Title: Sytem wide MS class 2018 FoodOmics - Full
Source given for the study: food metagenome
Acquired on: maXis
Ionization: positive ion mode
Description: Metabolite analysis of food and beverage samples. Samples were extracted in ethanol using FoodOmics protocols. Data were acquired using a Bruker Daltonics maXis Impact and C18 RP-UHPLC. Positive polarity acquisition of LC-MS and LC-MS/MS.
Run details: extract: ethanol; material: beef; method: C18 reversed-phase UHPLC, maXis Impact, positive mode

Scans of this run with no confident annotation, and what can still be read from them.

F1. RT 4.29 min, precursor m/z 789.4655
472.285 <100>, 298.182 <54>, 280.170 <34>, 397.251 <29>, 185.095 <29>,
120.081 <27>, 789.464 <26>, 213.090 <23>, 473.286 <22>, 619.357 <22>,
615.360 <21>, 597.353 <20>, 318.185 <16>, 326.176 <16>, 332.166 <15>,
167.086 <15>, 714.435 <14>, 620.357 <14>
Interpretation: Mass differences fit C2H5NO2 to 714.435.

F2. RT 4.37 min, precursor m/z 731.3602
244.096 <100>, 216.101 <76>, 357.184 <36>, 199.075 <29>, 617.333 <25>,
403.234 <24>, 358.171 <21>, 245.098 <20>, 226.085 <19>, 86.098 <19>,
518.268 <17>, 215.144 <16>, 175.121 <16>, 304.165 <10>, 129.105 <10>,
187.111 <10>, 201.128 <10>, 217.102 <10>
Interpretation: By mass alone: 86.098 C5H12N+. Often a marker: 86.098 (leucine or isoleucine immonium); isomers are possible.

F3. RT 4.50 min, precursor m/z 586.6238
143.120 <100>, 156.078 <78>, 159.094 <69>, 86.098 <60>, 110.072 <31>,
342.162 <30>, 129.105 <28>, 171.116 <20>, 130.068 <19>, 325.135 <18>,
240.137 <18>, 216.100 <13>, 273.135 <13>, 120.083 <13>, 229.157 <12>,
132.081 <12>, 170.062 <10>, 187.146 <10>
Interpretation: By mass alone: 132.081 C9H10N+, 86.098 C5H12N+. Often a marker: 86.098 (leucine or isoleucine immonium); isomers are possible.

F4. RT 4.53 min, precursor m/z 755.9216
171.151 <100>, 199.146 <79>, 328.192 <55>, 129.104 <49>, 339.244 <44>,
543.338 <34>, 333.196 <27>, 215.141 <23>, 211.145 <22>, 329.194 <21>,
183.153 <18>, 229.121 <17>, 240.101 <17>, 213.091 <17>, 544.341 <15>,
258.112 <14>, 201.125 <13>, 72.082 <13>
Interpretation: By mass alone: 171.151 C9H19N2O+, 72.082 C4H10N+.

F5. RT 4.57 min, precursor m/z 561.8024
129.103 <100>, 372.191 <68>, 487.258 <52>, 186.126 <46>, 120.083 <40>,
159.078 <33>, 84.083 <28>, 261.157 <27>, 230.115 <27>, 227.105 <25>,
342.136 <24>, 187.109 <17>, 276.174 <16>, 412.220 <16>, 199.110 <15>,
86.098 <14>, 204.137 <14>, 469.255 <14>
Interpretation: By mass alone: 86.098 C5H12N+.

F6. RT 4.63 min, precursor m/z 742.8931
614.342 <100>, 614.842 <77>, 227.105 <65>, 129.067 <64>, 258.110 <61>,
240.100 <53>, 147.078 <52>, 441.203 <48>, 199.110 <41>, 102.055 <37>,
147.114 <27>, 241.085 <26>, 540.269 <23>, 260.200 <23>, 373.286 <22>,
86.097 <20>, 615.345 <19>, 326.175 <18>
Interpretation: By mass alone: 102.055 C4H8NO2+, 86.097 C5H12N+. Often a marker: 86.097 (leucine or isoleucine immonium); isomers are possible.

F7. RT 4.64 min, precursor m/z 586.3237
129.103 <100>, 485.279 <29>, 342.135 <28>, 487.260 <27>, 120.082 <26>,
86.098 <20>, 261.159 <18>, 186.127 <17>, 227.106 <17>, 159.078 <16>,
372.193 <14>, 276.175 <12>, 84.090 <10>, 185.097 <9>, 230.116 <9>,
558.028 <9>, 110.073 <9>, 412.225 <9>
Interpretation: No confident match or formula.

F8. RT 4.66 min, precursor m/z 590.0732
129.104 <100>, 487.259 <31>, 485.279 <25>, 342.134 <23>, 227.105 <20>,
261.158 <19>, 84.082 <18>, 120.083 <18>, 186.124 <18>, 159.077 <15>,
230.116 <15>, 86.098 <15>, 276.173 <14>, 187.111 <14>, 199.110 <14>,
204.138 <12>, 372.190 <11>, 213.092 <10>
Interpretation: By mass alone: 84.082 C5H10N+. Often a marker: 84.082 (lysine or pipecolate immonium); isomers are possible.
